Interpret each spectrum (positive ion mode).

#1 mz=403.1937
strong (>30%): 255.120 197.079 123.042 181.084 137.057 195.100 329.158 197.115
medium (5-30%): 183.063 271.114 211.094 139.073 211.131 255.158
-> C17H32NaO9+; most likely C17H32O9 as [M+Na]+. No structure assigned. (p = 0.77). Eluted at 4.5 min.
Peak formulas, by exact mass: 271.114: C11H20NaO6+; 255.120: C11H20NaO5+; 211.131: C10H20NaO3+; 211.094: C9H16NaO4+; 197.115: C9H18NaO3+; 197.079: C8H14NaO4+; 195.100: C9H16NaO3+; 183.063: C7H12NaO4+; 181.084: C8H14NaO3+; 139.073: C6H12NaO2+; 137.057: C6H10NaO2+; 123.042: C5H8NaO2+

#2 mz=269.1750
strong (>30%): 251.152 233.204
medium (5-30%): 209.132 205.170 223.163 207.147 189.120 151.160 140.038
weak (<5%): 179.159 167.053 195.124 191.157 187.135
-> Composition C15H25O4+; not identified further. A better scan would help confirm this. Some main peaks are unassigned, so the spectrum may be mixed. Eluted at 4.7 min.

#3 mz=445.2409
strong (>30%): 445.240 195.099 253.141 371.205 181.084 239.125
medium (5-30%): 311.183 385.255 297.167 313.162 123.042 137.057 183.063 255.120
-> Best ion formula, uncertain: C20H38NaO9+. (p = 0.69). Eluted at 4.7 min.
Peak formulas, by exact mass: 445.240: C20H38NaO9+ precursor; 313.162: C14H26NaO6+; 311.183: C15H28NaO5+; 297.167: C14H26NaO5+; 255.120: C11H20NaO5+; 253.141: C12H22NaO4+; 239.125: C11H20NaO4+; 195.099: C9H16NaO3+; 183.063: C7H12NaO4+; 181.084: C8H14NaO3+; 137.057: C6H10NaO2+; 123.042: C5H8NaO2+

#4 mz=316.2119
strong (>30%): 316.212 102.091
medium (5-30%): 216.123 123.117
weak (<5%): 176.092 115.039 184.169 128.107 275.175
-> [M+H]+ of C16H29NO5; best candidate, uncertain: COC(=O)CCC(=O)OCCN1C(C)(C)CC(O)CC1(C)C. Class: Fatty Acyls. (p = 0.61). Eluted at 4.8 min.
Peak formulas, by exact mass: 316.212: C16H30NO5+ precursor; 216.123: C10H18NO4+; 184.169: C11H22NO+; 176.092: C7H14NO4+; 123.117: C9H15+; 115.039: C5H7O3+; 102.091: C5H12NO+
Structure candidates for C16H29NO5 [M+H]+, most likely first: COC(=O)CCC(=O)OCCN1C(C)(C)CC(O)CC1(C)C 61%; C=C(CC(=O)OC)OOCCN1C(C)(C)CC(O)CC1(C)C 7%; COC(=O)CCC(=O)OCCN1C(C)(C)CCC(O)C1(C)C 5%; something else 27%

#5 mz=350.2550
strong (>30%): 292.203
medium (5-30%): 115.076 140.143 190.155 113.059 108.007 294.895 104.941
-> Small ions: 140.143 C9H18N+, 115.076 C6H11O2+. Eluted at 5.0 min.

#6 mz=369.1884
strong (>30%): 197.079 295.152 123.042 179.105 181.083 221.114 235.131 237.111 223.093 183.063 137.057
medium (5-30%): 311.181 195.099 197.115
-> C17H30NaO7+; most likely C17H30O7 as [M+Na]+. No structure assigned. (p = 0.84). Eluted at 5.2 min.
Peak formulas, by exact mass: 295.152: C14H24NaO5+ (loss of C3H6O2); 235.131: C12H20NaO3+; 223.093: C10H16NaO4+; 221.114: C11H18NaO3+; 197.115: C9H18NaO3+; 197.079: C8H14NaO4+; 195.099: C9H16NaO3+; 183.063: C7H12NaO4+; 181.083: C8H14NaO3+; 179.105: C9H16NaO2+; 137.057: C6H10NaO2+; 123.042: C5H8NaO2+

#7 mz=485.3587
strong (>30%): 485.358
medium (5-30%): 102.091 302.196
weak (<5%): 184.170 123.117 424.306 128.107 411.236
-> [M+H]+ of C26H48N2O6, probably CC1(C)CC(OC(=O)CCC(=O)OC2CC(C)(C)N(CCO)C(C)(C)C2)CC(C)(C)N1CCO. (p = 0.71). Eluted at 5.3 min.
Peak formulas, by exact mass: 485.358: C26H49N2O6+ precursor; 424.306: C24H42NO5+ (loss of C2H7NO); 302.196: C15H28NO5+ from *OC(=O)CCC(=O)OC1CC(C)(C)N(CCO)C(C)(C)C1; 184.170: C11H22NO+ from *C1CC(C)(C)N(CCO)C(C)(C)C1; 128.107: C7H14NO+; 123.117: C9H15+; 102.091: C5H12NO+
Structure candidates for C26H48N2O6 [M+H]+, most likely first: CC1(C)CC(OC(=O)CCC(=O)OC2CC(C)(C)N(CCO)C(C)(C)C2)CC(C)(C)N1CCO 71%; CCON1C(C)(C)CC(OC(=O)CCC(=O)OC2CC(C)(C)N(OCC)C(C)(C)C2)CC1(C)C 4%; something else 25%

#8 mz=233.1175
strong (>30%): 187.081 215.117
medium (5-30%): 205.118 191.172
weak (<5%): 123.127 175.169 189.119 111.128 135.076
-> Composition C14H17O3+; not identified further. A better scan would help confirm this. Some main peaks are unassigned, so the spectrum may be mixed. Eluted at 5.4 min.

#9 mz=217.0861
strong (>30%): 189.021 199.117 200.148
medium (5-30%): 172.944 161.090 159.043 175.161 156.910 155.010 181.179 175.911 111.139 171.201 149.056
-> Composition C13H13O3+; not identified further. A better scan would help confirm this. Some main peaks are unassigned, so the spectrum may be mixed. Eluted at 5.4 min.

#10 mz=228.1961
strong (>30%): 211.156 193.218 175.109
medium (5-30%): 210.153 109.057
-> Composition C13H26NO2+; not identified further. A better scan would help confirm this. Some main peaks are unassigned, so the spectrum may be mixed. Eluted at 5.5 min.

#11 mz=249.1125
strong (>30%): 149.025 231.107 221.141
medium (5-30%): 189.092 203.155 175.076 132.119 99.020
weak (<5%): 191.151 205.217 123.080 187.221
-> Best ion formula, uncertain: C14H17O4+. Eluted at 5.6 min.

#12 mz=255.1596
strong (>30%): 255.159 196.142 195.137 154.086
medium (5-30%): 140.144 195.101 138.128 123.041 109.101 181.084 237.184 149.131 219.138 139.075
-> Best ion formula, uncertain: C14H23O4+. A better scan would help confirm this. Eluted at 5.7 min.

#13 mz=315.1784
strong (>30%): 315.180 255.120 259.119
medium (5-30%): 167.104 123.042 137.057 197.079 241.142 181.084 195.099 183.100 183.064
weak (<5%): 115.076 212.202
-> Best ion formula, uncertain: C14H28NaO6+. (p = 0.63). Eluted at 5.7 min.
Peak formulas, by exact mass: 315.180: C14H28NaO6+ precursor; 255.120: C11H20NaO5+ (loss of C3H8O); 241.142: C11H22NaO4+ (loss of C3H6O2); 197.079: C8H14NaO4+; 195.099: C9H16NaO3+; 183.100: C8H16NaO3+; 181.084: C8H14NaO3+; 167.104: C8H16NaO2+; 137.057: C6H10NaO2+; 123.042: C5H8NaO2+; 115.076: C6H11O2+

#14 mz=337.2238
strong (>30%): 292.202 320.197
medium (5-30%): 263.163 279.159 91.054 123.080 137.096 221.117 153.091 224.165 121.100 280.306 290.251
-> Best ion formula, uncertain: C17H29N4O3+. A better scan would help confirm this. (p = 0.71). Eluted at 5.9 min.
Peak formulas, by exact mass: 320.197: C17H26N3O3+ (loss of NH3); 292.202: C16H26N3O2+ (loss of CH3NO); 279.159: C14H21N3O3+•; 224.165: C13H22NO2+; 221.117: C13H17O3+; 153.091: C9H13O2+; 137.096: C9H13O+; 123.080: C8H11O+; 91.054: C7H7+

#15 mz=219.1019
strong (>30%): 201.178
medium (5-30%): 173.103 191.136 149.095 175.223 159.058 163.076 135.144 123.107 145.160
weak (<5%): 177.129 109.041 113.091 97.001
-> Composition C13H15O3+; not identified further. A better scan would help confirm this. Some main peaks are unassigned, so the spectrum may be mixed. Eluted at 6.2 min.

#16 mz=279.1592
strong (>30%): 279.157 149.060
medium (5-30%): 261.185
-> Composition C16H23O4+; not identified further. A better scan would help confirm this. (p = 0.98). Eluted at 6.3 min.
Peak formulas, by exact mass: 279.157: C16H23O4+ precursor; 149.060: C9H9O2+

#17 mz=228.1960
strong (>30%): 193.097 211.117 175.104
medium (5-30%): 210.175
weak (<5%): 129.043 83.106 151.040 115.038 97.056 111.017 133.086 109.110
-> Composition C13H26NO2+; not identified further. Some main peaks are unassigned, so the spectrum may be mixed. Eluted at 6.5 min.

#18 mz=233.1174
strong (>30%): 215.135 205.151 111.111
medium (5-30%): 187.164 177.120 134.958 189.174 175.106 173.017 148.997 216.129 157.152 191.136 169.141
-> Composition C14H17O3+; not identified further. A better scan would help confirm this. Some main peaks are unassigned, so the spectrum may be mixed. Eluted at 6.6 min.

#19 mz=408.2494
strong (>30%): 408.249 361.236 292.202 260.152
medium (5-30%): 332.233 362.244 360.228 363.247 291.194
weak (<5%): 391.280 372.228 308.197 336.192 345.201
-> Candidate ion formulas, none certain: C21H34N3O5+, score 0.86. If right, neutral C21H33N3O5, [M+H]+. Assuming C21H34N3O5+: main product ions: 372.228 C21H30N3O3+, 362.244 C20H32N3O3+, 360.228 C20H30N3O3+, 332.233 C19H30N3O2+, 308.197 C16H26N3O3+, 292.202 C16H26N3O2+. Neutral losses: CH2O2 to 362.244. Eluted at 6.6 min.

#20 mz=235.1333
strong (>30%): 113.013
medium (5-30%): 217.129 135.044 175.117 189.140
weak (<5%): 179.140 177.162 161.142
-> Best ion formula, uncertain: C14H19O3+. A better scan would help confirm this. Some main peaks are unassigned, so the spectrum may be mixed. Eluted at 6.7 min.

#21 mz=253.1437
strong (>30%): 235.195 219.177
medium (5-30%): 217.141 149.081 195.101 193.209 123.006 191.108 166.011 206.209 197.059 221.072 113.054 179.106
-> Composition C14H21O4+; not identified further. A better scan would help confirm this. Some main peaks are unassigned, so the spectrum may be mixed. Eluted at 6.9 min.

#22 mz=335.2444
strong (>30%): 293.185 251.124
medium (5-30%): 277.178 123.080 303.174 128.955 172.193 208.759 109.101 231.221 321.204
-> Best ion formula, uncertain: C18H31N4O2+. Another ion of the same compound would help confirm this. Eluted at 6.9 min.

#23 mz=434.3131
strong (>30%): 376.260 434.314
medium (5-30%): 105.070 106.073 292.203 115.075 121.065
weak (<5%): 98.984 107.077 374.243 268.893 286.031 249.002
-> Small ions: 115.075 C6H11O2+, 105.070 C8H9+. Eluted at 7.0 min.

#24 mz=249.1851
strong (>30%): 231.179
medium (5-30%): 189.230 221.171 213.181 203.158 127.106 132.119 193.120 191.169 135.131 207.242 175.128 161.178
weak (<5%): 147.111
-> Composition C16H25O2+; not identified further. A better scan would help confirm this. Some main peaks are unassigned, so the spectrum may be mixed. Eluted at 8.4 min.

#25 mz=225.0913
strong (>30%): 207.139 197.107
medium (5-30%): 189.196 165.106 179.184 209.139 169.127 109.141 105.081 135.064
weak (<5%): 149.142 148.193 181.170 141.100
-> Composition C15H13O2+; not identified further. A better scan would help confirm this. Some main peaks are unassigned, so the spectrum may be mixed. Eluted at 8.5 min.

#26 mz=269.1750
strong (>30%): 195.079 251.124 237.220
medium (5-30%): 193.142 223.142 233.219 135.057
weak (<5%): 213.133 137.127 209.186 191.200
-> Composition C15H25O4+; not identified further. A better scan would help confirm this. Some main peaks are unassigned, so the spectrum may be mixed. Eluted at 8.6 min.

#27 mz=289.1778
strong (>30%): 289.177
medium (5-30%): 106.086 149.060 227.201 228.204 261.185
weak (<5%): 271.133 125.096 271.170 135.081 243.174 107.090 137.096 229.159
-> Small ions: 135.081 C9H11O+, 125.096 C8H13O+. Eluted at 8.7 min.

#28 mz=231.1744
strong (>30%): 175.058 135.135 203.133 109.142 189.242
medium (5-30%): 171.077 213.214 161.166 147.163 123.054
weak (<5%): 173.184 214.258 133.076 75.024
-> Composition C16H23O+; not identified further. A better scan would help confirm this. Some main peaks are unassigned, so the spectrum may be mixed. Eluted at 8.7 min.

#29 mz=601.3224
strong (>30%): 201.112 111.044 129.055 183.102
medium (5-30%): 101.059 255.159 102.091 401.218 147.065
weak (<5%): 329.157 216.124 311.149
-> [M+H]+ of C30H48O12, probably (AA-BD)3 cyclic, O=C1CCCCC(=O)OCCCCOC(=O)CCCCC(=O)OCCCCOC(=O)CCCCC(=O)OCCCCO1. (p = 0.81). Eluted at 8.8 min.
Peak formulas, by exact mass: 401.218: C20H33O8+; 255.159: C14H23O4+; 201.112: C10H17O4+; 183.102: C10H15O3+; 147.065: C6H11O4+; 129.055: C6H9O3+; 111.044: C6H7O2+; 101.059: C5H9O2+
Structure candidates for C30H48O12 [M+H]+, most likely first: (AA-BD)3 cyclic, O=C1CCCCC(=O)OCCCCOC(=O)CCCCC(=O)OCCCCOC(=O)CCCCC(=O)OCCCCO1 81%; something else 19%

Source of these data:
Organism or sample type: Homo sapiens
Mass spectrometer: LTQ Orbitrap Velos
Sample metadata: treatment: icMERS-CoV infection; material: primary lung fibroblasts; time: 0 h; method: lipidomics LC-MS/MS, positive mode, HSS T3, LTQ Orbitrap Velos
Dataset: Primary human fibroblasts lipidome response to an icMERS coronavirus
